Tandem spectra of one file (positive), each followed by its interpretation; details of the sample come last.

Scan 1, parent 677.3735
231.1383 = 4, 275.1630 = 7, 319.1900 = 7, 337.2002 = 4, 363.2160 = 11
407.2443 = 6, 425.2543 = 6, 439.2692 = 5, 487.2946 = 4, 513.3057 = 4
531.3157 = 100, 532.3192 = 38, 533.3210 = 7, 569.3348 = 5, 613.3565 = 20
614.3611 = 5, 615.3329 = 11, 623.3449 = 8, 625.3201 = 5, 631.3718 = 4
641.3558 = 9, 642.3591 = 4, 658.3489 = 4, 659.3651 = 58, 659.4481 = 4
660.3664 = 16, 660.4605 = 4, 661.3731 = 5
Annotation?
Ranked ion formulas (unconfirmed): C34H53N4O10+ 0.10. Losses from the precursor: CH2O2 + H2O to 613.3565, C6H10O4 to 531.3157. RT = 383 s

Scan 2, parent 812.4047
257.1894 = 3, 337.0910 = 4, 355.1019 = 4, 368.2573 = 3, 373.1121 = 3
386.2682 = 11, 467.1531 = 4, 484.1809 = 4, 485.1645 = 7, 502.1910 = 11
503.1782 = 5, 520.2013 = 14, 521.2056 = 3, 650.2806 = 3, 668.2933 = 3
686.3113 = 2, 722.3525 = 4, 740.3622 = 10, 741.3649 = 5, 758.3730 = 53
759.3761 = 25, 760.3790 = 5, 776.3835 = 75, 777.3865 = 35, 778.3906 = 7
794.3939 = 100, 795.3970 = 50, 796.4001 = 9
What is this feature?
Losses from the precursor: H2O to 794.3939, 2 H2O to 776.3835, 3 H2O to 758.3730. RT = 407 s

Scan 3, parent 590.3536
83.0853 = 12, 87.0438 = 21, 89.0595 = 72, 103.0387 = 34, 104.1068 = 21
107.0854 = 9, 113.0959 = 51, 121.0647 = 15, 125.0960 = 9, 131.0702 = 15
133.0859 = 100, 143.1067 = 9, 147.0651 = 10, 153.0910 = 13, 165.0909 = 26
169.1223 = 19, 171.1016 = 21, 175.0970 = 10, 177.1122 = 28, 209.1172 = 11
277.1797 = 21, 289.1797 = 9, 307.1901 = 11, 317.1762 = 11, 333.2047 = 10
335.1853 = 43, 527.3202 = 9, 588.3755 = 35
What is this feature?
Ranked ion formulas (unconfirmed): C29H52NO11+ 0.56. Under C29H52NO11+: peaks explained: 527.3202 C28H47O9+, 307.1901 C18H27O4+, 289.1797 C18H25O3+, 277.1797 C17H25O3+, 209.1172 C12H17O3+, 177.1122 C8H17O4+, 175.0970 C8H15O4+, 171.1016 C9H15O3+, 169.1223 C10H17O2+, 165.0909 C10H13O2+, 153.0910 C9H13O2+, 147.0651 C6H11O4+, 143.1067 C8H15O2+, 131.0702 C6H11O3+, 125.0960 C8H13O+, 121.0647 C8H9O+, 113.0959 C7H13O+, 107.0854 C8H11+, 103.0387 C4H7O3+, 89.0595 C4H9O2+, 87.0438 C4H7O2+, 83.0853 C6H11+. RT = 400 s

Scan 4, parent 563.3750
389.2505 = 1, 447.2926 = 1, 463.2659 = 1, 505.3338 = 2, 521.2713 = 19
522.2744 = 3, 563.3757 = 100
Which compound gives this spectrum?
Best ion formula, uncertain: C27H56NaO10+. This ion alone may not settle the call. RT = 409 s

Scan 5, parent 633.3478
231.1370 = 6 C15H19O2+, 275.1636 = 14 C17H23O3+, 319.1897 = 17 C19H27O4+, 351.2163 = 6 C20H31O5+, 363.2158 = 25 C21H31O5+
381.2262 = 6 C21H33O6+, 395.2414 = 7 C22H35O6+, 407.2415 = 11 C23H35O6+, 439.2674 = 7 C24H39O7+, 483.2970 = 6
487.2891 = 64 C25H43O9+, 488.2927 = 29, 489.2970 = 5, 513.3057 = 9 C27H45O9+, 569.3307 = 58 C30H49O10+
570.3350 = 15, 581.2928 = 4 C30H45O11+, 587.3416 = 6 C30H51O11+, 615.3366 = 100 C31H51O12+, 616.3413 = 32
What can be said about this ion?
Ion C31H53O13+, likely [M+H]+ of C31H52O13; structure open. This scan alone may not settle the call. RT = 379 s

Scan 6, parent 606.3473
231.1376 = 22 C15H19O2+, 235.1171 = 5 C10H19O6+, 275.1639 = 36 C17H23O3+, 276.1672 = 7, 293.1745 = 5 C17H25O4+
307.1897 = 6 C18H27O4+, 319.1900 = 33 C19H27O4+, 320.1934 = 9, 337.2006 = 6 C19H29O5+, 351.2161 = 11 C20H31O5+
363.2161 = 50, 364.2194 = 16, 381.2262 = 5 C21H33O6+, 395.2423 = 10 C22H35O6+, 407.2422 = 13
408.2456 = 4, 439.2686 = 15 C24H39O7+, 440.2726 = 5, 469.2789 = 12 C25H41O8+, 470.2831 = 5
479.2247 = 17, 513.3057 = 4, 525.3053 = 91 C28H45O9+, 526.3087 = 39, 527.3118 = 6
571.3107 = 100 C29H47O11+, 572.3139 = 57, 573.3145 = 12
What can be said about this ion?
Ion C29H52NO12+, likely [M+NH4]+ of C29H48O12; structure open. This scan alone may not settle the call. RT = 375 s

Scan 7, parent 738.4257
231.1376 = 23 C15H19O2+, 232.1414 = 4, 275.1639 = 37 C17H23O3+, 276.1672 = 6, 319.1900 = 41 C19H27O4+
320.1940 = 8, 323.1699 = 6 C14H27O8+, 337.2004 = 4 C19H29O5+, 363.2161 = 60 C21H31O5+, 364.2191 = 16
377.2333 = 5 C22H33O5+, 381.2268 = 5 C21H33O6+, 407.2422 = 20, 408.2454 = 6, 425.2541 = 5 C23H37O7+
439.2681 = 9 C24H39O7+, 451.2694 = 6, 483.2961 = 8 C26H43O8+, 527.3230 = 6 C28H47O9+, 601.3571 = 6 C31H53O11+
611.3043 = 8, 657.3836 = 41 C34H57O12+, 658.3873 = 17, 679.4339 = 6, 681.4404 = 6
703.3892 = 100 C35H59O14+, 704.3929 = 47, 705.3958 = 14
Which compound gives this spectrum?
Ion C35H64NO15+, likely [M+NH4]+ of C35H60O15; structure open. This scan alone may not settle the call. RT = 384 s

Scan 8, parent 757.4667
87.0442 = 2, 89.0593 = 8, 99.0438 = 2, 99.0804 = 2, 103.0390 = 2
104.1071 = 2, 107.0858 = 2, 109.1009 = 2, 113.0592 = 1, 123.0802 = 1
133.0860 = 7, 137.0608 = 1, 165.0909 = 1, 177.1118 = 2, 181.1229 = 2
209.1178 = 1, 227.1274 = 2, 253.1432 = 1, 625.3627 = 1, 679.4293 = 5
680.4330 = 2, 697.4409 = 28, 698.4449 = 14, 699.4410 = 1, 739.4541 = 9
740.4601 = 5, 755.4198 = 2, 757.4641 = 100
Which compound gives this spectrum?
Losses from the precursor: H2O to 739.4541. Fragments with one fitting formula: 123.0802 C8H11O+, 109.1009 C8H13+, 107.0858 C8H11+, 104.1071 C5H14NO+, 103.0390 C4H7O3+, 99.0804 C6H11O+, 89.0593 C4H9O2+, 87.0442 C4H7O2+. Often a marker: 89.0593 (polyethylene glycol unit); isomers are possible. RT = 387 s

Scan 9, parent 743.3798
477.2305 = 2, 611.3759 = 3, 641.3503 = 2, 685.3760 = 100, 686.3792 = 5
725.3703 = 14 C35H58NaO14+, 726.3779 = 1, 743.3812 = 66 C35H60NaO15+ (precursor)
What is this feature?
Ion C35H60NaO15+, likely [M+Na]+ of C35H60O15; structure open. This ion alone may not settle the call. RT = 384 s

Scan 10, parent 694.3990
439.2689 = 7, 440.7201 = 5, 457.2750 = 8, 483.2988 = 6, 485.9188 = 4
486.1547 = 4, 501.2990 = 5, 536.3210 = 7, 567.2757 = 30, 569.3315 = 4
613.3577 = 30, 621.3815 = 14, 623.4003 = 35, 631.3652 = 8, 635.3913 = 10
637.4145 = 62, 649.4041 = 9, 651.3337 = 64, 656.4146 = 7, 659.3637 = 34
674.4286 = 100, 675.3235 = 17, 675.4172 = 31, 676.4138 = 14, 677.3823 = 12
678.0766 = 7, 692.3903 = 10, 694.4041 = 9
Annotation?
The ion is C33H60NO14+. This scan alone may not settle the call. Much of the strong signal is not assigned to this ion. RT = 390 s

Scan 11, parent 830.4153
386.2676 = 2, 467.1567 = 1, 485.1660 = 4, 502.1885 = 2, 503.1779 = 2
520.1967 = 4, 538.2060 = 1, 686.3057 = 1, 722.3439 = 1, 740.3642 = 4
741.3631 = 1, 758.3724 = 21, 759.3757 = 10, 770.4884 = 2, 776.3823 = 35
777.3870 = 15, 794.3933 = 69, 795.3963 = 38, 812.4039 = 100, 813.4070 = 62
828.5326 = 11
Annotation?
Losses from the precursor: H2O to 812.4039, 2 H2O to 794.3933, 3 H2O to 776.3823. RT = 407 s

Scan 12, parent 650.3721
213.1270 = 8 C15H17O+, 231.1375 = 46 C15H19O2+, 232.1407 = 9, 275.1637 = 76 C17H23O3+, 276.1671 = 19
293.1745 = 8 C17H25O4+, 319.1897 = 57 C19H27O4+, 320.1931 = 17, 337.2005 = 7 C19H29O5+, 351.2159 = 13 C20H31O5+
363.2158 = 78, 364.2192 = 28, 377.2312 = 7, 381.2256 = 7 C21H33O6+, 395.2420 = 16 C22H35O6+
407.2420 = 26, 408.2451 = 9, 439.2688 = 14 C24H39O7+, 483.2945 = 12 C26H43O8+, 513.3054 = 12 C27H45O9+
523.2501 = 16, 569.3309 = 94 C30H49O10+, 570.3344 = 49, 571.3381 = 10, 579.3705 = 10 C29H55O11+
615.3362 = 100 C31H51O12+, 616.3398 = 60, 617.3405 = 17
What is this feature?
Ion C31H56NO13+, likely [M+NH4]+ of C31H52O13; structure open. This ion alone may not settle the call. RT = 377 s

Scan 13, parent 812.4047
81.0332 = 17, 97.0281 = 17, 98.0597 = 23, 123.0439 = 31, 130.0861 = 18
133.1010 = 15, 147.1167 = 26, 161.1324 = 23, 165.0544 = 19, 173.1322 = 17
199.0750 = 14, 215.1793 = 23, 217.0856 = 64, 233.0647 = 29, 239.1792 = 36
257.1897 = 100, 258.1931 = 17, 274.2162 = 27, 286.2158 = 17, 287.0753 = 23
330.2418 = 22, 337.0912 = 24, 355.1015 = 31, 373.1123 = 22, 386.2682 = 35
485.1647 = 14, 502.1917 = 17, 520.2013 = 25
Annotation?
Fragments with one fitting formula: 173.1322 C13H17+, 161.1324 C12H17+, 147.1167 C11H15+, 130.0861 C6H12NO2+, 123.0439 C7H7O2+. RT = 407 s

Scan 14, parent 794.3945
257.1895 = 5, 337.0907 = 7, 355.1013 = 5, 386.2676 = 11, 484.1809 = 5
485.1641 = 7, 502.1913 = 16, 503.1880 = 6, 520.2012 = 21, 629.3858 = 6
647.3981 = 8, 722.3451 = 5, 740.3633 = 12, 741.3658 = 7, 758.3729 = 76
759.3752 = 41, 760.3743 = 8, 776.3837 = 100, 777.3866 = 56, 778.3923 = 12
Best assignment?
Losses from the precursor: H2O to 776.3837, 2 H2O to 758.3729, 3 H2O to 740.3633. RT = 408 s

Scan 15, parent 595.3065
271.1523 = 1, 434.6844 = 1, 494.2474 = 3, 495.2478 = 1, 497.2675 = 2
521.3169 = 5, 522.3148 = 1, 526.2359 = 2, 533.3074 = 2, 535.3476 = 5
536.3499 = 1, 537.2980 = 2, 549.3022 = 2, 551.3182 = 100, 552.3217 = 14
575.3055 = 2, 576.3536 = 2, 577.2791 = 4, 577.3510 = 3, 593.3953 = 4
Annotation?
Ranked ion formulas (unconfirmed): C26H47N2O13+ 0.26. RT = 406 s

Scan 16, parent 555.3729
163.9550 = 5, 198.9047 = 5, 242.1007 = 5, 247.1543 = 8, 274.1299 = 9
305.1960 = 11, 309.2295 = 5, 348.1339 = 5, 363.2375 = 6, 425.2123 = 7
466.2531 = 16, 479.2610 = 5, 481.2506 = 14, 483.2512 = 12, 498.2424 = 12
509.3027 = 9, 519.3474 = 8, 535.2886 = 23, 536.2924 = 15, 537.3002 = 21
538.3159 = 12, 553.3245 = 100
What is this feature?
Best ion formula, uncertain: C27H55O11+. This scan alone may not settle the call. Much of the strong signal is not assigned to this ion. RT = 412 s

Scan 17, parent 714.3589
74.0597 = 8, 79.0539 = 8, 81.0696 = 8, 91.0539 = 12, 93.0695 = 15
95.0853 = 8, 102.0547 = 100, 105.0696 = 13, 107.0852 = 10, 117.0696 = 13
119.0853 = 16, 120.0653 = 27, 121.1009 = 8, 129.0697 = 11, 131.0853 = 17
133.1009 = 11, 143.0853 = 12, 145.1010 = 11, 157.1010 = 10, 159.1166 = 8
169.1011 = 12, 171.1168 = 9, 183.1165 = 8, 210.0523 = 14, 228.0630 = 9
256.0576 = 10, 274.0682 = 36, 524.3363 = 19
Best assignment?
Ranked ion formulas (unconfirmed): C35H57NO12P+ 0.10. Fragments with one fitting formula: 171.1168 C13H15+, 169.1011 C13H13+, 159.1166 C12H15+, 157.1010 C12H13+, 145.1010 C11H13+, 143.0853 C11H11+, 131.0853 C10H11+, 129.0697 C10H9+, 121.1009 C9H13+, 120.0653 C4H10NO3+, 119.0853 C9H11+, 117.0696 C9H9+, 107.0852 C8H11+, 105.0696 C8H9+, 102.0547 C4H8NO2+, 95.0853 C7H11+, 93.0695 C7H9+, 91.0539 C7H7+, 81.0696 C6H9+, 79.0539 C6H7+, 74.0597 C3H8NO+. RT = 405 s

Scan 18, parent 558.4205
183.1932 = 2, 195.8334 = 2, 207.9677 = 2, 209.0604 = 2, 220.8798 = 2
232.0333 = 2, 233.1733 = 6 C12H25O4+, 257.0595 = 2, 291.2148 = 6 C15H31O5+, 295.1712 = 3
305.2092 = 3, 321.7715 = 2, 391.1916 = 3, 417.2227 = 6, 463.3236 = 5 C24H47O8+
493.3340 = 8, 494.3372 = 7, 499.2816 = 8, 501.2992 = 5, 513.2963 = 5
531.2942 = 20, 539.2775 = 7, 541.3939 = 100 C27H57O10+
Best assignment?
Best ion formula, uncertain: C27H60NO10+. This ion alone may not settle the call. RT = 410 s

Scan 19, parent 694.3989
231.1373 = 42 C15H19O2+, 232.1406 = 7, 275.1636 = 65 C17H23O3+, 276.1667 = 12, 293.1738 = 7 C17H25O4+
319.1896 = 49 C19H27O4+, 320.1931 = 12, 337.2003 = 6 C19H29O5+, 363.2158 = 75 C21H31O5+, 364.2191 = 22
377.2322 = 6 C22H33O5+, 381.2257 = 6 C21H33O6+, 395.2415 = 11 C22H35O6+, 407.2417 = 23, 408.2456 = 8
425.2529 = 6 C23H37O7+, 439.2681 = 13 C24H39O7+, 451.2668 = 6, 483.2948 = 10 C26H43O8+, 527.3201 = 6 C28H47O9+
557.3304 = 9 C29H49O10+, 567.2755 = 8, 613.3568 = 62 C32H53O11+, 614.3606 = 28, 615.3644 = 7
659.3622 = 100 C33H55O13+, 660.3656 = 49, 661.3671 = 13
Annotation?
Ion C33H60NO14+, likely [M+NH4]+ of C33H56O14; structure open. This scan alone may not settle the call. RT = 381 s

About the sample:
Sample origin: Ostreopsis
Mass spectrometer: LTQ Orbitrap Elite
This injection: material: culture supernatant; method: HCD 25 fragmentation; extract: PPL solid phase extraction at pH 8
Title: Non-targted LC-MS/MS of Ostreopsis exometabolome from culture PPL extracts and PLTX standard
